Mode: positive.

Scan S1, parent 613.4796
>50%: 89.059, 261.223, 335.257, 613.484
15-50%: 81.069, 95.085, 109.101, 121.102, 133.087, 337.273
Ion C39H65O5+, likely [M+H]+ of C39H64O5; structure open. Class: Glycerolipids. (p = 0.99). tR 658 s.
Peak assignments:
81.069 C6H9+
95.085 C7H11+
109.101 C8H13+
121.102 C9H13+
261.223 C18H29O+
335.257 C21H35O3+
337.273 C21H37O3+
613.484 precursor

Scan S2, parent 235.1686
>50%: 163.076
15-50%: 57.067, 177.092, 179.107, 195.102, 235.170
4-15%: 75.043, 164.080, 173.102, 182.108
Ion C15H23O2+, likely [M+H]+ of C15H22O2; structure open. This scan alone may not settle the call. (p = 0.90). tR 530 s.
Peak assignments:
163.076 C10H11O2+
177.092 C11H13O2+
179.107 C11H15O2+
235.170 precursor
Possible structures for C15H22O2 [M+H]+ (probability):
13% 3,5-Ditert-butyl-4-hydroxybenzaldehyde, CC(C)(C)c1cc(C=O)cc(C(C)(C)C)c1O
10% 3,5-Di-tert-butylsalicylaldehyde, CC(C)(C)c1cc(C=O)c(O)c(C(C)(C)C)c1
7% 3,5-Di-tert-butylbenzoic acid, CC(C)(C)c1cc(C(=O)O)cc(C(C)(C)C)c1
70% none of these

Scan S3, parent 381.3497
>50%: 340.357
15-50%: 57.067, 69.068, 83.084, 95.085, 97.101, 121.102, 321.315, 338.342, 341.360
Fragments with one fitting formula: 121.102 C9H13+, 97.101 C7H13+, 83.084 C6H11+. No formula scored well. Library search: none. tR 674 s.

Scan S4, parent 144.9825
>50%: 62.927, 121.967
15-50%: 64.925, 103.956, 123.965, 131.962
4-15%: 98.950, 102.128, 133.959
Likely inorganic or metal-containing ion. (p = 0.80). tR 687 s.

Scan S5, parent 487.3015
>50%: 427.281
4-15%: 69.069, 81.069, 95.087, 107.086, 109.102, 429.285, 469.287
Ion C27H44NaO6+, likely [M+Na]+ of C27H44O6; structure open. (p = 0.83). tR 571 s.
Peak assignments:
95.087 C7H11+
107.086 C8H11+
109.102 C8H13+
427.281 C25H40NaO4+

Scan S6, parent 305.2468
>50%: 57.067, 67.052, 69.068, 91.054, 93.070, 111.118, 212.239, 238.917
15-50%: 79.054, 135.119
Composition C20H33O2+; not identified further. This scan alone may not settle the call. tR 589 s.

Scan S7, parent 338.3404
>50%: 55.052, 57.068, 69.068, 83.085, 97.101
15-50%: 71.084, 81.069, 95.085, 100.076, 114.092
Ion C22H44NO+, likely [M+H]+ of C22H43NO; structure open. Class: Fatty Acyls. (p = 0.92). tR 639 s.
Peak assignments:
81.069 C6H9+
83.085 C6H11+
95.085 C7H11+
97.101 C7H13+
100.076 C5H10NO+
114.092 C6H12NO+

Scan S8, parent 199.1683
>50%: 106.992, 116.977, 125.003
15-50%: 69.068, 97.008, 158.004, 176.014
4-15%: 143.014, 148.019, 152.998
Ion C12H23O2+, likely [M+H]+ of C12H22O2; structure open. Much of the strong signal is not assigned to this ion. tR 559 s.

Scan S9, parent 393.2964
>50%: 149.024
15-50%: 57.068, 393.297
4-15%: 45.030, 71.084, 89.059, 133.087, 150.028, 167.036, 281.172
Ion C22H42NaO4+, likely [M+Na]+ of C22H42O4; structure open. tR 643 s.

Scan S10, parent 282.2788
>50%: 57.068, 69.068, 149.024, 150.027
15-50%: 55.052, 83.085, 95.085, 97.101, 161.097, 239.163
Best ion formula, uncertain: C18H36NO+. This scan alone may not settle the call. Much of the strong signal is not assigned to this ion. tR 588 s.

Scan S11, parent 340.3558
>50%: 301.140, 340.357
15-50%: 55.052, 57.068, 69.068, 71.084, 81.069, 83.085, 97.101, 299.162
Best ion formula, uncertain: C22H46NO+. This scan alone may not settle the call. tR 660 s.

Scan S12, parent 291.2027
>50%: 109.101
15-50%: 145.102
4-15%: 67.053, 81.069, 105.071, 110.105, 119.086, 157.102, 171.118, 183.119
Fragments with one fitting formula: 109.101 C8H13+. No formula scored well. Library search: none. tR 598 s.

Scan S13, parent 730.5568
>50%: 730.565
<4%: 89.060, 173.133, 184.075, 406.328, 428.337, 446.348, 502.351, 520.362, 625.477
Fragments with one fitting formula: 173.133 C13H17+, 89.060 C4H9O2+. Often a marker: 89.060 (polyethylene glycol unit); isomers are possible. Ranked ion formulas (unconfirmed): C42H77NNaO7+ (score 0.13, explains 100%). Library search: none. tR 618 s.

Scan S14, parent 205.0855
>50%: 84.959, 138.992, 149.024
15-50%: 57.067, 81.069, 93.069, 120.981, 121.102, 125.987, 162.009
Best ion formula, uncertain: C12H13O3+. Much of the strong signal is not assigned to this ion. tR 551 s.

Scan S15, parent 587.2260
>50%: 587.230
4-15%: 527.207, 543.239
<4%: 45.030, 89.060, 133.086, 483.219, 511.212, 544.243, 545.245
Mass differences fit CO2 to 543.239, C2H4O2 to 527.207. Fragments with one fitting formula: 89.060 C4H9O2+. Often a marker: 89.060 (polyethylene glycol unit); isomers are possible. No formula scored well. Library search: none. tR 619 s.

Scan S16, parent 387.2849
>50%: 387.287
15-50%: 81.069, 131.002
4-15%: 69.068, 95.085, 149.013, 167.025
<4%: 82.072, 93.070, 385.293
Fragments with one fitting formula: 95.085 C7H11+, 93.070 C7H9+. No formula scored well. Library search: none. tR 574 s.

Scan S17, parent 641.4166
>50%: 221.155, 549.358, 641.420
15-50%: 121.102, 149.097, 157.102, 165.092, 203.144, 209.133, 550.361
Fragments with one fitting formula: 157.102 C12H13+, 149.097 C10H13O+, 121.102 C9H13+. Ranked ion formulas (unconfirmed): C42H57O5+ (score 0.18, explains 100%). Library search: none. tR 520 s.

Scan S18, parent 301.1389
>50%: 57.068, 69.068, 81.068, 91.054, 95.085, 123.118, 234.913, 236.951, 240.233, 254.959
Best ion formula, uncertain: C16H22NaO4+. This scan alone may not settle the call. Much of the strong signal is not assigned to this ion. tR 541 s.

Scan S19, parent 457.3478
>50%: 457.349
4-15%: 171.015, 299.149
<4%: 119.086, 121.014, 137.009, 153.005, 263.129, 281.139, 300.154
Fragments with one fitting formula: 119.086 C9H11+. No formula scored well. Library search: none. tR 584 s.

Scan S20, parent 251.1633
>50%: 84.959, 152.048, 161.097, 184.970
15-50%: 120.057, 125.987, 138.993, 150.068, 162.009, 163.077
Ion C15H23O3+, likely [M+H]+ of C15H22O3; structure open. Much of the strong signal is not assigned to this ion. tR 536 s.

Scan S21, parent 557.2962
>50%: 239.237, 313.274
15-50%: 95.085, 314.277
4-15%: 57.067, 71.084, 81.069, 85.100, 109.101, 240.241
Tentatively the lipid SQMG 16:0 (C25H48O11S, [M+H]+). (p = 0.64). tR 572 s.
Peak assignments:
85.100 C6H13+
95.085 C7H11+
109.101 C8H13+
239.237 C16H31O+
313.274 C19H37O3+

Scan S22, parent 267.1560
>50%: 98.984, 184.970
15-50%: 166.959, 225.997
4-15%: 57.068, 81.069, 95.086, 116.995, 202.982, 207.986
Best ion formula, uncertain: C13H24NaO4+. Much of the strong signal is not assigned to this ion. tR 519 s.

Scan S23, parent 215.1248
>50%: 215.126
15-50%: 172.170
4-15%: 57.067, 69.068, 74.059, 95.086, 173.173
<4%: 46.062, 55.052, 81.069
Mass differences fit C6H10O4 to 69.068. No formula scored well. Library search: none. tR 671 s.

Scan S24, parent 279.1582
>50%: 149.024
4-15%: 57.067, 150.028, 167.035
[M+H]+ of C16H22O4; a weak lead is Dibutyl phthalate, CCCCOC(=O)c1ccccc1C(=O)OCCCC or something close to it. Class: Benzene and substituted derivatives. (p = 0.55). tR 546 s.
Peak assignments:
149.024 C8H5O3+
167.035 C8H7O4+
Possible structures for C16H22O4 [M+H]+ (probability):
55% Dibutyl phthalate, CCCCOC(=O)c1ccccc1C(=O)OCCCC
11% Diisobutyl phthalate, CC(C)COC(=O)c1ccccc1C(=O)OCC(C)C
34% none of these

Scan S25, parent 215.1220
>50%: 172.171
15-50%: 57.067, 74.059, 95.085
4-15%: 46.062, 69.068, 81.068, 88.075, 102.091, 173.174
Fragments with one fitting formula: 95.085 C7H11+, 88.075 C4H10NO+, 74.059 C3H8NO+. No formula scored well. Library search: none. tR 690 s.

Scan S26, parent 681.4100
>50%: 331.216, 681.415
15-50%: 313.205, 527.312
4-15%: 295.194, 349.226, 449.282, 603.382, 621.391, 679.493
Composition C42H58NaO6+; not identified further. Another ion of the same compound would help confirm this. tR 601 s.

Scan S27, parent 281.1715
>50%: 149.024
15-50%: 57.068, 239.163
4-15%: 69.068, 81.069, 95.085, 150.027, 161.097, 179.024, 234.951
Best ion formula, uncertain: C14H26NaO4+. Another ion of the same compound would help confirm this. tR 538 s.

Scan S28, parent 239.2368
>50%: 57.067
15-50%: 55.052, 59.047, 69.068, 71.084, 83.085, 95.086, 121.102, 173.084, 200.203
Composition C16H31O+; not identified further. Much of the strong signal is not assigned to this ion. tR 600 s.

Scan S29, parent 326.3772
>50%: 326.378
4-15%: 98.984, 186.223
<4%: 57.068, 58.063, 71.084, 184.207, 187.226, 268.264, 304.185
Composition C22H48N+; not identified further. This scan alone may not settle the call. tR 537 s.

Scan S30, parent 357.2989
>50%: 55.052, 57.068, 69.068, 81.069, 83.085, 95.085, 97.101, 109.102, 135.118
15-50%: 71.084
Ion C21H41O4+, likely [M+H]+ of C21H40O4; structure open. Class: Glycerolipids. (p = 0.95). tR 590 s.
Peak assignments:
81.069 C6H9+
83.085 C6H11+
95.085 C7H11+
97.101 C7H13+
109.102 C8H13+
135.118 C10H15+

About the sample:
Sample origin: Taonia atomaria
Instrument: LCMS-qTOF
Preparation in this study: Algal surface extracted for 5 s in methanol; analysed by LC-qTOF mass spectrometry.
Run details: material: algal surface extract; extract: methanol, 5 s surface dip
Dataset: Taonia atomaria EMPREINTES project
Repository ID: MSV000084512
